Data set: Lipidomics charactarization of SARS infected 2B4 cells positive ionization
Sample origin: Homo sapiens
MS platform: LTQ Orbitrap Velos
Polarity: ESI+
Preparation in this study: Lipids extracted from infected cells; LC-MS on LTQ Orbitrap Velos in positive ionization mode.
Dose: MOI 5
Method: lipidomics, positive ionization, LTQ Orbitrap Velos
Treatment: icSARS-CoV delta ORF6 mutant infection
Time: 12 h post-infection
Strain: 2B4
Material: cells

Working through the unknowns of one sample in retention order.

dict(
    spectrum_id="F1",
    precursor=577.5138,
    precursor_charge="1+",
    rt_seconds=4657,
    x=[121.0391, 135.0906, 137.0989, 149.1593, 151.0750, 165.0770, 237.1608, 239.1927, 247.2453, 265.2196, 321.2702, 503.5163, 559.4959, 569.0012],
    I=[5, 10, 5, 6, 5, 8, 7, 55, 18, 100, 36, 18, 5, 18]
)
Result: Best ion formula, uncertain: C37H69O4+. A better scan would help confirm this.

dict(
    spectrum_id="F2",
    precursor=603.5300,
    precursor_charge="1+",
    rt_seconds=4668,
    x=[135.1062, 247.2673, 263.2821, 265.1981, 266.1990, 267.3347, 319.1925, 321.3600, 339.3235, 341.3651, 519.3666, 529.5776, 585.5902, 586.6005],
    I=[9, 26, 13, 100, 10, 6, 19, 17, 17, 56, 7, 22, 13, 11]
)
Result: Best ion formula, uncertain: C39H71O4+.

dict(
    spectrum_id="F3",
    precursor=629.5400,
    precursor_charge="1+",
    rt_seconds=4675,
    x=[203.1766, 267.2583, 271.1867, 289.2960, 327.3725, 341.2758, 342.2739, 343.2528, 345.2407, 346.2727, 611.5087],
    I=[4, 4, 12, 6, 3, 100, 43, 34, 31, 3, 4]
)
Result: Best ion formula, uncertain: C41H71O4+. The selected precursor is its M+2 isotope peak.

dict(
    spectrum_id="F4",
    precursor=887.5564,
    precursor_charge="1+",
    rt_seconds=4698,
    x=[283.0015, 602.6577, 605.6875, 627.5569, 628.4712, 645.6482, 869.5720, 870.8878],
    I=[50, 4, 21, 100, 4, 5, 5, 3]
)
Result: Probably PI 38:4, C47H83O13P, as [M+H]+. A better scan would help confirm this.

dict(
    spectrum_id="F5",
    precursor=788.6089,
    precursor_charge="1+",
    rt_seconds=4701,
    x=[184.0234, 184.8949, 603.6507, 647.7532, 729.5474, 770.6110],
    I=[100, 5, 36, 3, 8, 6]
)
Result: Ion C44H87NO8P+, likely [M+H]+ of C44H86NO8P; structure open. Likely class: Glycerophospholipids.
Fragment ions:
  184.0234 = C7H6NO5+

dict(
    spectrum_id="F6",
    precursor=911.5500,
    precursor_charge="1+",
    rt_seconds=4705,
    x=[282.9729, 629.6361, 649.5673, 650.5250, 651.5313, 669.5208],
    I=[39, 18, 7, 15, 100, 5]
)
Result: A weak lead: PI 38:3, C47H85O13P, [M+Na]+. A better scan would help confirm this.
Fragment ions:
  649.5673 = C39H78NaO5+
  651.5313 = C43H71O4+

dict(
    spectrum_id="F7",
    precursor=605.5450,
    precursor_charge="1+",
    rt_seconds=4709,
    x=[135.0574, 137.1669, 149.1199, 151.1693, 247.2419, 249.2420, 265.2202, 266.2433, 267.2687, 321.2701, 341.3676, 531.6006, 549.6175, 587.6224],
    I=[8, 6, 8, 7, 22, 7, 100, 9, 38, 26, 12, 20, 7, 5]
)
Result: Best ion formula, uncertain: C39H73O4+.

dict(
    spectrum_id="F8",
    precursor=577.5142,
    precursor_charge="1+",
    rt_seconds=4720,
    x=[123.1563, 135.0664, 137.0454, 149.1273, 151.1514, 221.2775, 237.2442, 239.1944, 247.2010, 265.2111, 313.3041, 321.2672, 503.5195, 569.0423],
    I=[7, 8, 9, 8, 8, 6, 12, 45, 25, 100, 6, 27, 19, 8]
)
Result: Best ion formula, uncertain: C37H69O4+.
